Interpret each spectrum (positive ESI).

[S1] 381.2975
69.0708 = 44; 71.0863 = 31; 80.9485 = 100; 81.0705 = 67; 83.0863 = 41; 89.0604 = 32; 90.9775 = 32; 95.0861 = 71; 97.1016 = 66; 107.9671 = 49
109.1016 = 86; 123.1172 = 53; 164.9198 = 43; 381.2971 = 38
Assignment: Tentative composition C21H42NaO4+. RT 6.3 min.
Peak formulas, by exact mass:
- 69.0708 = C5H9+
- 71.0863 = C5H11+
- 81.0705 = C6H9+
- 83.0863 = C6H11+
- 95.0861 = C7H11+
- 97.1016 = C7H13+
- 109.1016 = C8H13+
- 381.2971 = C21H42NaO4+ precursor

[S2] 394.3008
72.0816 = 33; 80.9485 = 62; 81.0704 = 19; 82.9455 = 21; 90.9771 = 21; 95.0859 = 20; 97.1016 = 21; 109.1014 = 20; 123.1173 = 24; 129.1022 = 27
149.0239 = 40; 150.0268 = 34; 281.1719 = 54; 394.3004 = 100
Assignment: By mass alone: 109.1014 C8H13+, 97.1016 C7H13+, 95.0859 C7H11+, 81.0704 C6H9+, 72.0816 C4H10N+. RT 6.3 min.

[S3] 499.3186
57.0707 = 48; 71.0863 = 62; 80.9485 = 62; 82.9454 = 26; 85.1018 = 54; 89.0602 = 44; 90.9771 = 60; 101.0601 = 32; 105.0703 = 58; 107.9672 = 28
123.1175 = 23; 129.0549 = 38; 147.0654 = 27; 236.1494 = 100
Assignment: Tentative composition C29H48KO4+. RT 6.3 min.
Peak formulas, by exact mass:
- 57.0707 = C4H9+
- 71.0863 = C5H11+
- 85.1018 = C6H13+
- 101.0601 = C5H9O2+
- 105.0703 = C8H9+
- 129.0549 = C6H9O3+
- 147.0654 = C6H11O4+

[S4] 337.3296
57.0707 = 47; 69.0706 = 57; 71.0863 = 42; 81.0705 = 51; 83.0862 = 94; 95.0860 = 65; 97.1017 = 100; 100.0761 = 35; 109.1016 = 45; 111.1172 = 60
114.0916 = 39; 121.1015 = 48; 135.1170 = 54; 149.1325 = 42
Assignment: Tentative composition C22H42NO+. What was isolated is the M+1 isotope of that ion. RT 6.3 min.

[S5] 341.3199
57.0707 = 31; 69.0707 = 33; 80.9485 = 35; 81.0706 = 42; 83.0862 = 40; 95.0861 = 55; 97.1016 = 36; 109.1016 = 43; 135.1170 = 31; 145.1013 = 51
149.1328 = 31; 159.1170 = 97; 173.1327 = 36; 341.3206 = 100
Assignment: Tentative composition C25H41+. RT 6.3 min.
Peak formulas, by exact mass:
- 57.0707 = C4H9+
- 69.0707 = C5H9+
- 81.0706 = C6H9+
- 83.0862 = C6H11+
- 95.0861 = C7H11+
- 97.1016 = C7H13+
- 109.1016 = C8H13+
- 135.1170 = C10H15+
- 145.1013 = C11H13+ (C14H28 lost)
- 149.1328 = C11H17+ (C14H24 lost)
- 159.1170 = C12H15+ (C13H26 lost)
- 173.1327 = C13H17+ (C12H24 lost)
- 341.3206 = C25H41+ precursor
Ranked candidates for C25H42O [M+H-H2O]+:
- Nymphayol, CCCCC(C)C1CCC2C3CC=C4CC(O)CCC4(C)C3CCC12C: 37%
- CC(C)CCC(C)C1CCC2C3CC=C4CC(O)CCC4C3CCC12C: 8%
- CC(C)CC(C)C1CCC2C3CC=C4CC(O)CCC4(C)C3CCC12C: 6%
- not listed: 49%

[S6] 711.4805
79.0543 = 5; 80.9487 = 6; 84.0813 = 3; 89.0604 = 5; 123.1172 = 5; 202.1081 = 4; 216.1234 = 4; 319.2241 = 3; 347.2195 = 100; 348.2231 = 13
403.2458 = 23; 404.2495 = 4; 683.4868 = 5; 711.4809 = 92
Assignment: Tentative composition C41H68NaO8+. RT 6.3 min.
Peak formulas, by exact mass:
- 79.0543 = C6H7+
- 347.2195 = C19H32NaO4+
- 403.2458 = C22H36NaO5+
- 683.4868 = C40H68NaO7+ (CO lost)
- 711.4809 = C41H68NaO8+ precursor

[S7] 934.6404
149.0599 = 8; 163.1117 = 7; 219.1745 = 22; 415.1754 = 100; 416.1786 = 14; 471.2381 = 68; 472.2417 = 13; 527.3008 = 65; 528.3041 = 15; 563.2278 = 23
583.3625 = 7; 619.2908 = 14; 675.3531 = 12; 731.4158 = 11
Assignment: [M+NH4]+ of C56H84O10, probably CC(C)(C)c1cc(CCC(=O)OCC(CO)(COC(=O)CCc2cc(C(C)(C)C)c(O)c(C(C)(C)C)c2)COC(=O)CCc2cc(C(C)(C)C)c(O)c(C(C)(C)C)c2)cc(C(C)(C)C)c1O. RT 6.4 min.
Peak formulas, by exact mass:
- 149.0599 = C9H9O2+
- 163.1117 = C11H15O+
- 219.1745 = C15H23O+ from *Cc1cc(C(C)(C)C)c(O)c(C(C)(C)C)c1
- 415.1754 = C23H27O7+
- 471.2381 = C27H35O7+
- 527.3008 = C31H43O7+
- 583.3625 = C35H51O7+
Ranked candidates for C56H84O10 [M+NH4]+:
- CC(C)(C)c1cc(CCC(=O)OCC(CO)(COC(=O)CCc2cc(C(C)(C)C)c(O)c(C(C)(C)C)c2)COC(=O)CCc2cc(C(C)(C)C)c(O)c(C(C)(C)C)c2)cc(C(C)(C)C)c1O: 74%
- not listed: 26%

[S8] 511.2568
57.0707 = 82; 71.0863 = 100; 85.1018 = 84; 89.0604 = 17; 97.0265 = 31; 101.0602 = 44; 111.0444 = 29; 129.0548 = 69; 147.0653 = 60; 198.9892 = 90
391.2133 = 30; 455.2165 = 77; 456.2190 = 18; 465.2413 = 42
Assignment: By mass alone: 111.0444 C6H7O2+, 101.0602 C5H9O2+, 89.0604 C4H9O2+, 85.1018 C6H13+, 71.0863 C5H11+, 57.0707 C4H9+. RT 6.4 min.

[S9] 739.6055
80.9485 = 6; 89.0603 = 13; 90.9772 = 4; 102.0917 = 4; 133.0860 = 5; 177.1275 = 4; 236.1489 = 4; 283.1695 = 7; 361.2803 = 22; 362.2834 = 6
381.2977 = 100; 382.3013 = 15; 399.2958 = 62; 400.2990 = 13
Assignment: Ion formula C42H84NaO8+; adduct and structure open. RT 6.4 min.

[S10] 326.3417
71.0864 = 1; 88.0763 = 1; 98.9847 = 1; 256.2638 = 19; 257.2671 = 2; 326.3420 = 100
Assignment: Likely formula C21H43NO ([M+H]+, ion C21H44NO+). RT 6.4 min.
Peak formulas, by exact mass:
- 71.0864 = C5H11+
- 88.0763 = C4H10NO+
- 256.2638 = C16H34NO+ (C5H10 lost)
- 326.3420 = C21H44NO+ precursor
Ranked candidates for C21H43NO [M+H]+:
- amylamine-C16:0, CCCCCCCCCCCCCCCC(=O)NCCCCC: 16%
- N-(3-methylbutyl)hexadecanamide, CCCCCCCCCCCCCCCC(=O)NCCC(C)C: 10%
- CCCCCCCCCCCCCCCC(=O)NCC(C)CC (in silico): 6%
- not listed: 68%

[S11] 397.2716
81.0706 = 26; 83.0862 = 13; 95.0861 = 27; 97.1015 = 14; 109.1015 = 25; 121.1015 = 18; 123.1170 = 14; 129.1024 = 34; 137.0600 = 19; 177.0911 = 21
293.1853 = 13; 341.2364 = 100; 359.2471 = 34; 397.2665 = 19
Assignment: By mass alone: 121.1015 C9H13+, 109.1015 C8H13+, 97.1015 C7H13+, 95.0861 C7H11+, 83.0862 C6H11+, 81.0706 C6H9+. RT 6.4 min.

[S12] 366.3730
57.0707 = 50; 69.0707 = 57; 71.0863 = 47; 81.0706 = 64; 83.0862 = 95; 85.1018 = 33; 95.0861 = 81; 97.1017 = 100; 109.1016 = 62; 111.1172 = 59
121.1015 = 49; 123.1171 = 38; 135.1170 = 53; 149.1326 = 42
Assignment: Likely formula C24H47NO ([M+H]+, ion C24H48NO+). RT 6.4 min.
Peak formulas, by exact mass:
- 57.0707 = C4H9+
- 69.0707 = C5H9+
- 71.0863 = C5H11+
- 81.0706 = C6H9+
- 83.0862 = C6H11+
- 85.1018 = C6H13+
- 95.0861 = C7H11+
- 97.1017 = C7H13+
- 109.1016 = C8H13+
- 111.1172 = C8H15+
- 121.1015 = C9H13+
- 135.1170 = C10H15+
- 149.1326 = C11H17+

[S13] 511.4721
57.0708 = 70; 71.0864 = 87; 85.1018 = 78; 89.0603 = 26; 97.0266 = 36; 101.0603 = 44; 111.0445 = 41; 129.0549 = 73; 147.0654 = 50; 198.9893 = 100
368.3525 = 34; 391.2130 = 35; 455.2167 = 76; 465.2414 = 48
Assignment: Ion formula C32H63O4+; adduct and structure open. RT 6.4 min.

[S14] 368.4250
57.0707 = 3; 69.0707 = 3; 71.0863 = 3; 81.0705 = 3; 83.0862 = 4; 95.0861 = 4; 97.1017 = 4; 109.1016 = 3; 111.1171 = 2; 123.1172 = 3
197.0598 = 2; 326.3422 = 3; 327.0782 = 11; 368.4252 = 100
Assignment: By mass alone: 111.1171 C8H15+, 109.1016 C8H13+, 97.1017 C7H13+, 95.0861 C7H11+, 83.0862 C6H11+, 81.0705 C6H9+, 71.0863 C5H11+, 69.0707 C5H9+, 57.0707 C4H9+. RT 6.4 min.

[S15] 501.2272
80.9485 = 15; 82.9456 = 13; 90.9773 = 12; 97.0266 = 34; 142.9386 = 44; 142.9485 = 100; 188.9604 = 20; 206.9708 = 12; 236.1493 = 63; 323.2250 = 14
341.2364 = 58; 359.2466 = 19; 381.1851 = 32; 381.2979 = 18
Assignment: Unknown. RT 6.4 min.

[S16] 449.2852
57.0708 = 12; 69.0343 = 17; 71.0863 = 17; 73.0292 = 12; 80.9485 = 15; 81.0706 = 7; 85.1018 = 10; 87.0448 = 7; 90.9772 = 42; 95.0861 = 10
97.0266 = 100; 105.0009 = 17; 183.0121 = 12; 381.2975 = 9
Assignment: By mass alone: 95.0861 C7H11+, 87.0448 C4H7O2+, 85.1018 C6H13+, 81.0706 C6H9+, 73.0292 C3H5O2+, 71.0863 C5H11+, 69.0343 C4H5O+, 57.0708 C4H9+. RT 6.4 min.

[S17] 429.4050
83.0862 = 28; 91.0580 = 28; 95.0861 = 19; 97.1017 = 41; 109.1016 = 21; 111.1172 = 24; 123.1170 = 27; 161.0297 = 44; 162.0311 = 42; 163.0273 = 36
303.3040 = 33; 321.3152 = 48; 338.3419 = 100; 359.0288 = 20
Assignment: Tentative composition C25H53N2O3+. A better scan would help confirm this. RT 6.4 min.
Peak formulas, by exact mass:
- 83.0862 = C6H11+
- 95.0861 = C7H11+
- 97.1017 = C7H13+
- 109.1016 = C8H13+
- 111.1172 = C8H15+
- 321.3152 = C22H41O+ (C3H12N2O2 lost)
- 338.3419 = C22H44NO+ (C3H9NO2 lost)

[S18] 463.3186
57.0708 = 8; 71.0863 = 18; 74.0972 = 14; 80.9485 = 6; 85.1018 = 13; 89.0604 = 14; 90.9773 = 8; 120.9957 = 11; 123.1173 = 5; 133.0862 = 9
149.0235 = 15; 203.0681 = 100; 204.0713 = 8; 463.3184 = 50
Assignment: Likely formula C29H44O3 ([M+Na]+, ion C29H44NaO3+). RT 6.5 min.
Peak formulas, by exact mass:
- 57.0708 = C4H9+
- 71.0863 = C5H11+
- 85.1018 = C6H13+
- 149.0235 = C8H5O3+
- 203.0681 = C10H12NaO3+
- 463.3184 = C29H44NaO3+ precursor

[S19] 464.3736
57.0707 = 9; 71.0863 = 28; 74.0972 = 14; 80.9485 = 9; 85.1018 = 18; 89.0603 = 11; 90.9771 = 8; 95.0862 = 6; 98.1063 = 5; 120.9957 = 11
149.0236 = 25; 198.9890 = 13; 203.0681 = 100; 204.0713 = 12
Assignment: Tentative composition C28H50NO4+. RT 6.5 min.

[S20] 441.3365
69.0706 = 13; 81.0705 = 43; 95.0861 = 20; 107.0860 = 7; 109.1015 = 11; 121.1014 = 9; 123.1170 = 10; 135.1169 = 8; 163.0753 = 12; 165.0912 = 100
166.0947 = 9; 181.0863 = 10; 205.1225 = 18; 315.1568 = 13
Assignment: Likely formula C29H44O3 ([M+H]+, ion C29H45O3+). RT 6.5 min.
Peak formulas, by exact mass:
- 69.0706 = C5H9+
- 81.0705 = C6H9+
- 95.0861 = C7H11+
- 107.0860 = C8H11+
- 109.1015 = C8H13+
- 121.1014 = C9H13+
- 135.1169 = C10H15+
- 163.0753 = C10H11O2+
- 165.0912 = C10H13O2+
- 181.0863 = C10H13O3+
- 205.1225 = C13H17O2+
Ranked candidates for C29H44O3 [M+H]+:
- Vatiquinone, CC(C)=CCCC(C)=CCCC(C)=CCCC(C)(O)CCC1=C(C)C(=O)C(C)=C(C)C1=O: 41%
- 13'-hydroxy-alpha-tocotrienol, CC(=CCCC(C)=CCCC(C)=CCCC1(C)CCc2c(C)c(O)c(C)c(C)c2O1)CO: 13%
- CC(C)=CCCC(C)=CCCC(C)=CCCC1(C)CCc2c(CO)c(O)c(C)c(C)c2O1: 6%
- not listed: 40%

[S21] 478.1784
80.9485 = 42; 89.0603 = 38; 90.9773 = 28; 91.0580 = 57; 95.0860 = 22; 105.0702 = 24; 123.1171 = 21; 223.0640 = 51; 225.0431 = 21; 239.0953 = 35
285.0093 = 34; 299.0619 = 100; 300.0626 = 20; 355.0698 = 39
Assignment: By mass alone: 105.0702 C8H9+, 95.0860 C7H11+, 89.0603 C4H9O2+. RT 6.5 min.

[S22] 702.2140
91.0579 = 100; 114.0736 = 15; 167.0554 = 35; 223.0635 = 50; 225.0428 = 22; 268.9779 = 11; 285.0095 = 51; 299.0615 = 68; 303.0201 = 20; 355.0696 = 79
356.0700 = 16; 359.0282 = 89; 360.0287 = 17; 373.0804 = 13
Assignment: Likely siloxane background ion. RT 6.5 min.

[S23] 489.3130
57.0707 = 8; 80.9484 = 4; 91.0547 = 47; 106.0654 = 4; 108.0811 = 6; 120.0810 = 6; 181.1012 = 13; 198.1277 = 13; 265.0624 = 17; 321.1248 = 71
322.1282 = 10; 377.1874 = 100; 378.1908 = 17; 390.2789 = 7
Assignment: Likely formula C29H45O4P ([M+H]+, ion C29H46O4P+). A better scan would help confirm this. RT 6.5 min.
Peak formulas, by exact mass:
- 57.0707 = C4H9+
- 91.0547 = C7H7+
- 181.1012 = C14H13+
- 265.0624 = C13H14O4P+
- 321.1248 = C17H22O4P+ (C12H24 lost)
- 377.1874 = C21H30O4P+ (C8H16 lost)
Ranked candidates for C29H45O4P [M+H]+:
- bis(2,4-ditert-butylphenyl) methyl phosphate, COP(=O)(Oc1ccc(C(C)(C)C)cc1C(C)(C)C)Oc1ccc(C(C)(C)C)cc1C(C)(C)C: 30%
- Cc1cc(C(C)(C)C)c(OP(=O)(O)Oc2ccc(C(C)(C)C)cc2C(C)(C)C)c(C(C)(C)C)c1 (in silico): 7%
- not listed: 63%

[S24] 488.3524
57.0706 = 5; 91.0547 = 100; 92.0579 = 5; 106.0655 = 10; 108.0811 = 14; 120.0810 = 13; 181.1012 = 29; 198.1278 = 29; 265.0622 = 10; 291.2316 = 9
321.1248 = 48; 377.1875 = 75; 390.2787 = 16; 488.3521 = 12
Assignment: By mass alone: 120.0810 C8H10N+, 108.0811 C7H10N+, 106.0655 C7H8N+, 91.0547 C7H7+, 57.0706 C4H9+. RT 6.5 min.

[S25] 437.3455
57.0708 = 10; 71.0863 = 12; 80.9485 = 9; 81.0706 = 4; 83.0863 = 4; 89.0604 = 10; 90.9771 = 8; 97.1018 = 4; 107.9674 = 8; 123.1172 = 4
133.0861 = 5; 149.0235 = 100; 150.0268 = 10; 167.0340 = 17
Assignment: By mass alone: 89.0604 C4H9O2+, 71.0863 C5H11+, 57.0708 C4H9+. RT 6.5 min.

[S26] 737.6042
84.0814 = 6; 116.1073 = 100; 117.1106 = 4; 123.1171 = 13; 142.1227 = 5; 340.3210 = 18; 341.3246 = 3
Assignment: Candidate ion formulas, none certain: C43H81N2O7+ (score 0.60, explains 79%). Assuming C43H81N2O7+: peaks explained: 340.3210 C21H42NO2+, 142.1227 C8H16NO+, 116.1073 C6H14NO+, 84.0814 C5H10N+. RT 6.6 min.

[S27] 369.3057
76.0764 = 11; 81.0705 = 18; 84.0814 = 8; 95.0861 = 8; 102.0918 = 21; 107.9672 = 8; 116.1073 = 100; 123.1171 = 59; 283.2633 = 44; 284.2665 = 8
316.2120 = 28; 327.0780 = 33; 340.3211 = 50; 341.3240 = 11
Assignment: By mass alone: 116.1073 C6H14NO+, 102.0918 C5H12NO+, 95.0861 C7H11+, 84.0814 C5H10N+, 81.0705 C6H9+, 76.0764 C3H10NO+. RT 6.6 min.

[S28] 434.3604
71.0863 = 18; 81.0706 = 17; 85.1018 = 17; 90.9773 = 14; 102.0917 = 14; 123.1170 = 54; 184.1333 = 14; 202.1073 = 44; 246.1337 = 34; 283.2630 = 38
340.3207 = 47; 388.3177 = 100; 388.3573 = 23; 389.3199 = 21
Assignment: Tentative composition C25H49NNaO3+. This ion alone may not settle the call. RT 6.6 min.

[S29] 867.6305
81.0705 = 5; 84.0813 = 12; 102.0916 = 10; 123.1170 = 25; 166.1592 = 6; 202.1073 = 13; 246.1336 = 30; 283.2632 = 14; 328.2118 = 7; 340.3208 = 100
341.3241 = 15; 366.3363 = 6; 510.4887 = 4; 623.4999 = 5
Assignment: By mass alone: 166.1592 C11H20N+, 102.0916 C5H12NO+, 84.0813 C5H10N+, 81.0705 C6H9+. RT 6.6 min.

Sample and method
Organism or sample type: Mus musculus
Mass spectrometer: Q Exactive Plus
Study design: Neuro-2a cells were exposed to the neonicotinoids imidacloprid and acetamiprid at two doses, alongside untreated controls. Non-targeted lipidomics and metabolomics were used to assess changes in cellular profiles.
Treatment: untreated control
Strain: Neuro-2a
Dose: 0
Material: cells
Project: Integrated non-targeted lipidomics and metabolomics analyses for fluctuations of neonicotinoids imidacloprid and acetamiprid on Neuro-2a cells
